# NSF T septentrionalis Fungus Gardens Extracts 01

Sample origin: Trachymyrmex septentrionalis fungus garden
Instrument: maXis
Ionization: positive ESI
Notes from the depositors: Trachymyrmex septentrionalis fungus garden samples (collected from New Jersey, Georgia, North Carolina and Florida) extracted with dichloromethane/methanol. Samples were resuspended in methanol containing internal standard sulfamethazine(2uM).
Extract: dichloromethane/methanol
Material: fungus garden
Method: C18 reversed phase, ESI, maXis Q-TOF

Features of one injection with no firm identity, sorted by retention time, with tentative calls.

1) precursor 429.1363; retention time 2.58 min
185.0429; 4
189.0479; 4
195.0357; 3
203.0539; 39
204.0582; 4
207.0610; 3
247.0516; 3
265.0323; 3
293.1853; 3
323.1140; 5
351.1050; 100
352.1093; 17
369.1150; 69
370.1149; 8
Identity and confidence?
The ion is C17H26NaO11+. A better scan would help confirm this.
Assigned peaks: 203.0539 C8H11O6+; 351.1050 C15H20NaO8+ (C2H6O3 lost); 369.1150 C15H22NaO9+ (C2H4O2 lost)

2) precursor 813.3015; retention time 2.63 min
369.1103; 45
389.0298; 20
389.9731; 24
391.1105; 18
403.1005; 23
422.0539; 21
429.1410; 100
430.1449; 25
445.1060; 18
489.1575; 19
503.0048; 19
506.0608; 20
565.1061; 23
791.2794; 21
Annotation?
The ion is C34H53O22+. Another ion of the same compound would help confirm this.

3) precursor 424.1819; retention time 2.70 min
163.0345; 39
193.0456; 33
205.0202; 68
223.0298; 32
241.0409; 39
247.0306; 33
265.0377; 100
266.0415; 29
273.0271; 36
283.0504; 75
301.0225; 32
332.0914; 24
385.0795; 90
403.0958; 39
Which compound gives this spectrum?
The ion is C17H30NO11+. Another ion of the same compound would help confirm this. Much of the strong signal is not assigned to this ion.

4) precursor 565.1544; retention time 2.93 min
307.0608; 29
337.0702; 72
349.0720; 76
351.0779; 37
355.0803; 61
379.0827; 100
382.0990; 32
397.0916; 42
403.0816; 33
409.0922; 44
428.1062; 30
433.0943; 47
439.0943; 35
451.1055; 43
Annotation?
The ion is C26H29O14+.

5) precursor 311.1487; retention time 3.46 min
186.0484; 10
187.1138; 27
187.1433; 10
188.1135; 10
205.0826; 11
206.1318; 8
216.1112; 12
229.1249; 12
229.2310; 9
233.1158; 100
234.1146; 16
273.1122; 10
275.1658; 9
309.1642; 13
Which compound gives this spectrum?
The ion is C16H23O6+. Much of the strong signal is not assigned to this ion.

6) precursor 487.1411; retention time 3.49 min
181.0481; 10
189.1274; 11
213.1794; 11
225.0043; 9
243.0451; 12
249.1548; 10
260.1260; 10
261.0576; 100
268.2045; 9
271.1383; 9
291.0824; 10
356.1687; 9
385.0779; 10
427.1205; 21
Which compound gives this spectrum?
Best ion formula, uncertain: C19H28NaO13+.
Assigned peaks: 189.1274 C13H17O+; 261.0576 C8H14NaO8+; 271.1383 C10H23O8+; 291.0824 C13H16NaO6+; 385.0779 C16H17O11+; 427.1205 C17H24NaO11+ (C2H4O2 lost)

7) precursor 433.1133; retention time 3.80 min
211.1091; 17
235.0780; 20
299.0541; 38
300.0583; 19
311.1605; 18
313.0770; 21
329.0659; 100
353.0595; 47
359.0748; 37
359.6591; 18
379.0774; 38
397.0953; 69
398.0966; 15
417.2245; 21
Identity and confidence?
The ion is C21H21O10+.

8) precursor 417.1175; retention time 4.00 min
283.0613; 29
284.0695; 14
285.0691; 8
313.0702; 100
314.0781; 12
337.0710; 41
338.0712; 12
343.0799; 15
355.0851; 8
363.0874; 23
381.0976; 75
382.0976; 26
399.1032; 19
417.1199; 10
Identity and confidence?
[M+H]+ of C21H20O9; a weak lead is CC1OC(c2c(O)cc(O)c3c(=O)cc(-c4ccc(O)cc4)oc23)C(O)C(O)C1O or something close to it.
Assigned peaks: 313.0702 C17H13O6+; 314.0781 C17H14O6+•; 337.0710 C19H13O6+ (C2H8O3 lost); 343.0799 C18H15O7+ (C3H6O2 lost); 363.0874 C21H15O6+ (3 H2O lost); 381.0976 C21H17O7+ (2 H2O lost); 417.1199 precursor
Ranked candidates for C21H20O9 [M+H]+: CC1OC(c2c(O)cc(O)c3c(=O)cc(-c4ccc(O)cc4)oc23)C(O)C(O)C1O 0.28; none of these 0.72

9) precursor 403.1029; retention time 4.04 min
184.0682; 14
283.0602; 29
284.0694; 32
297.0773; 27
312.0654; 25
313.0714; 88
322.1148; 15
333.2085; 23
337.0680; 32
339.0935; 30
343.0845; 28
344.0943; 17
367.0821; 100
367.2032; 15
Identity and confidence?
Best ion formula, uncertain: C20H19O9+.

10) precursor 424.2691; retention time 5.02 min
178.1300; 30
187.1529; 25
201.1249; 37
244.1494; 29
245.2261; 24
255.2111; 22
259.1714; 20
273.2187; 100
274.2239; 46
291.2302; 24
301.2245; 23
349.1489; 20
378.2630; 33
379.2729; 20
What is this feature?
Best ion formula, uncertain: C23H38NO6+.

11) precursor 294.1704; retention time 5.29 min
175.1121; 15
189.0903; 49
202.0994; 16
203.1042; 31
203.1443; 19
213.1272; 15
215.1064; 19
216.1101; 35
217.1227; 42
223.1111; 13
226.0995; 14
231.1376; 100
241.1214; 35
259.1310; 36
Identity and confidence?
Ion C16H24NO4+, likely [M+NH4]+ of C16H20O4; structure open.
Assigned peaks: 175.1121 C12H15O+; 189.0903 C12H13O2+; 202.0994 C13H14O2+•; 213.1272 C15H17O+ (CH7NO3 lost); 215.1064 C14H15O2+ (C2H9NO2 lost); 217.1227 C14H17O2+ (C2H7NO2 lost); 223.1111 C16H15O+ (H9NO3 lost); 226.0995 C15H14O2+•; 231.1376 C15H19O2+ (CH5NO2 lost); 241.1214 C16H17O2+ (2 H2O + NH3 lost)
Ranked candidates for C16H20O4 [M+NH4]+: CC1=C(C)C(=O)C(CCC2(C)CCC(=O)O2)=C(C)C1=O 0.38; CC(=CCC1=C(C)C(=O)C(C)=C(C)C1=O)CCC(=O)O 0.11; none of these 0.51

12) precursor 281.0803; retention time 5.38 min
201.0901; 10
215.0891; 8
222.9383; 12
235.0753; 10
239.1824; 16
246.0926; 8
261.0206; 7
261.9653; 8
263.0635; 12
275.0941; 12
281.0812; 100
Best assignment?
Best ion formula, uncertain: C17H13O4+.

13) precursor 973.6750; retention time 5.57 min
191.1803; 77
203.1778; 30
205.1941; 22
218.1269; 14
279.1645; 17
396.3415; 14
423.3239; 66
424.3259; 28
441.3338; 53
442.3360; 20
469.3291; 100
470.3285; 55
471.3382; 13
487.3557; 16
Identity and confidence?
Best ion formula, uncertain: C60H93O10+.

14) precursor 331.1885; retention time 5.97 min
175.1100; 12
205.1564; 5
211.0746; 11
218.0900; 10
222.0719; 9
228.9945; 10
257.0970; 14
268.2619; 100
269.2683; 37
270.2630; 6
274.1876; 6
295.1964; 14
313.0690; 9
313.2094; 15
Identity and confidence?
Best ion formula, uncertain: C18H28NaO4+. Another ion of the same compound would help confirm this. Much of the strong signal is not assigned to this ion.

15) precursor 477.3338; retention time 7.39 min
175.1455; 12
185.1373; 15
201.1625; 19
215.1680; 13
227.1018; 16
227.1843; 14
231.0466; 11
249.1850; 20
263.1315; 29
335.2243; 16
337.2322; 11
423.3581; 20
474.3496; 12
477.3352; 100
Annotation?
The ion is C30H46NaO3+. Another ion of the same compound would help confirm this. Much of the strong signal is not assigned to this ion.

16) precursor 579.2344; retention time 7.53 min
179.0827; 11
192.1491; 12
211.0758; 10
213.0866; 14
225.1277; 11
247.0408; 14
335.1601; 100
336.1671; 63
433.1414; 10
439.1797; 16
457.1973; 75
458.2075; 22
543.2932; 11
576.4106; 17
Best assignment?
Ion C34H36NaO7+, likely [M+Na]+ of C34H36O7; structure open.
Assigned peaks: 211.0758 C14H11O2+; 225.1277 C16H17O+; 335.1601 C20H24NaO3+; 433.1414 C27H22NaO4+; 457.1973 C27H30NaO5+
Ranked candidates for C34H36O7 [M+Na]+: Ingenol 3,20-dibenzoate, CC1=CC23C(=O)C(C=C(COC(=O)c4ccccc4)C(O)C2(O)C1OC(=O)c1ccccc1)C1C(CC3C)C1(C)C 0.38; CC1=CC23C(=O)C(C=C(C)C(OC(=O)c4ccccc4)C2(O)C1O)C1C(CC3C)C1(C)COC(=O)c1ccccc1 0.03; none of these 0.59

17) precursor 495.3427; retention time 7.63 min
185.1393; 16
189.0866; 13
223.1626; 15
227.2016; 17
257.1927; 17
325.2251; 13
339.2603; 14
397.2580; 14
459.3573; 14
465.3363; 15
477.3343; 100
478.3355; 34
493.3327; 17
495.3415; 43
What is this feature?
Best ion formula, uncertain: C30H48NaO4+. A better scan would help confirm this.

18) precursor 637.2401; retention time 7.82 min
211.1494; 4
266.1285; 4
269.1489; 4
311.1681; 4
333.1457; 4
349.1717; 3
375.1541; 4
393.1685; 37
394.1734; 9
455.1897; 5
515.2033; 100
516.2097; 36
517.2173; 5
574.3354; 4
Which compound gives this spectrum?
Ion C36H38NaO9+, likely [M+Na]+ of C36H38O9; structure open.
Assigned peaks: 515.2033 C29H32NaO7+; 517.2173 C29H34NaO7+

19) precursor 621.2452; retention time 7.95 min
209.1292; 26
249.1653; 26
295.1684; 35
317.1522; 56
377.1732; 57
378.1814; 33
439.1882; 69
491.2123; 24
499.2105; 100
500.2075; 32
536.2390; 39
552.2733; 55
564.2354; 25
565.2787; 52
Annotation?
Best ion formula, uncertain: C36H38NaO8+.
Assigned peaks: 295.1684 C20H23O2+; 536.2390 C31H36O8+•

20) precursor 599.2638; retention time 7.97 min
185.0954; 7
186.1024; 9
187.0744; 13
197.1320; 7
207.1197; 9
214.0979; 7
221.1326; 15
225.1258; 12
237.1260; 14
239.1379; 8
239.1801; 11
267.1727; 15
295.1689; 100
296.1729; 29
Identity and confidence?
Best ion formula, uncertain: C36H39O8+. Another ion of the same compound would help confirm this.
Assigned peaks: 185.0954 C13H13O+; 187.0744 C12H11O2+; 197.1320 C15H17+; 221.1326 C17H17+; 237.1260 C17H17O+; 239.1801 C18H23+; 295.1689 C20H23O2+

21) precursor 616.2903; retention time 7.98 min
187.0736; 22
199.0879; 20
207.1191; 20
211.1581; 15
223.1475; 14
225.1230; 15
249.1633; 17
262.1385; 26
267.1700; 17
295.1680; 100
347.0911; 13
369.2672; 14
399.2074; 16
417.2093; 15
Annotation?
Best ion formula, uncertain: C36H42NO8+. Another ion of the same compound would help confirm this.

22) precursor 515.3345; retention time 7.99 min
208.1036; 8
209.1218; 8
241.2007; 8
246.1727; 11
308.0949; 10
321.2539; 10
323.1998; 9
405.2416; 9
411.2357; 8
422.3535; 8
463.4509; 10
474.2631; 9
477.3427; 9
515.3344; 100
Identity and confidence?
Best ion formula, uncertain: C31H47O6+. A better scan would help confirm this.

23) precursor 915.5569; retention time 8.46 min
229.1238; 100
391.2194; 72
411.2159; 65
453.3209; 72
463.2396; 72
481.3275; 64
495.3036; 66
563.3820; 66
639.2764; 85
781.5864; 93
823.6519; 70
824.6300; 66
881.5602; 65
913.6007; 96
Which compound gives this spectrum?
Best ion formula, uncertain: C48H81O16+. The selected precursor is its M+2 isotope peak.

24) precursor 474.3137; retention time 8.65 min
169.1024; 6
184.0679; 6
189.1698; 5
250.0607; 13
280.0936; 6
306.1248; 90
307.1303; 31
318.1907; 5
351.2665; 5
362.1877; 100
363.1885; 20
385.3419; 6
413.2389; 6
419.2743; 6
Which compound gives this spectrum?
Best ion formula, uncertain: C28H45NO3P+. Class: Benzene and substituted derivatives. A better scan would help confirm this.
Assigned peaks: 306.1248 C16H21NO3P+; 362.1877 C20H29NO3P+
Ranked candidates for C28H44NO3P [M+H]+: CC(C)(C)c1ccc(OP(N)(=O)Oc2ccc(C(C)(C)C)cc2C(C)(C)C)c(C(C)(C)C)c1 (in silico) 0.11; none of these 0.89

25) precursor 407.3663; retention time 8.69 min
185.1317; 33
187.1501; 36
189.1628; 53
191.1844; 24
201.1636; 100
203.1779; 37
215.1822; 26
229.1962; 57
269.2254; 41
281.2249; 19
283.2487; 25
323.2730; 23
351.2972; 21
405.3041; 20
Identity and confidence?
Best ion formula, uncertain: C30H47+.

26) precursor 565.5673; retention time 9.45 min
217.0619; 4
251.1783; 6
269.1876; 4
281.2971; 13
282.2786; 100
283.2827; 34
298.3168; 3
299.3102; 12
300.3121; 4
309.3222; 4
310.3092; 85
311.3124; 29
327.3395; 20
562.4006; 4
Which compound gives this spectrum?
[M+H]+ of C36H72N2O2; probably N-[2-(hexadecanoylamino)ethyl]octadecanamide, CCCCCCCCCCCCCCCCCC(=O)NCCNC(=O)CCCCCCCCCCCCCCC or a near isomer. Class: Fatty Acyls. A better scan would help confirm this.
Assigned peaks: 282.2786 C18H36NO+; 310.3092 C20H40NO+
Ranked candidates for C36H72N2O2 [M+H]+: N-[2-(hexadecanoylamino)ethyl]octadecanamide, CCCCCCCCCCCCCCCCCC(=O)NCCNC(=O)CCCCCCCCCCCCCCC 0.74; none of these 0.26

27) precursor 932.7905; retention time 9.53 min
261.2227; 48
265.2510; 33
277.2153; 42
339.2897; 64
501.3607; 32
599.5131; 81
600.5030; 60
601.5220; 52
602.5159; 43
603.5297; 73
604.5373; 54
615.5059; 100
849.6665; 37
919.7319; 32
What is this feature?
Best ion formula, uncertain: C57H106NO8+. This spectrum alone may not be enough to confirm it.

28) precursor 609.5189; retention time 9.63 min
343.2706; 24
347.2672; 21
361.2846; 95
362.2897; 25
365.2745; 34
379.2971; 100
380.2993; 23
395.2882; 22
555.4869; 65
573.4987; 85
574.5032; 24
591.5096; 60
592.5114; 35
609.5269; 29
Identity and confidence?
Neutral losses: H2O to 591.5096, 2 H2O to 573.4987, 3 H2O to 555.4869. No formula scored well. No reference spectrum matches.

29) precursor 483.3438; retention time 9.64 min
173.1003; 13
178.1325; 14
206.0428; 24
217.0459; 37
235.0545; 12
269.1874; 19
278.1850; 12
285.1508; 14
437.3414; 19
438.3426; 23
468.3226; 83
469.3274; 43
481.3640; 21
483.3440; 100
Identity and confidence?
Best ion formula, uncertain: C31H47O4+. A better scan would help confirm this.
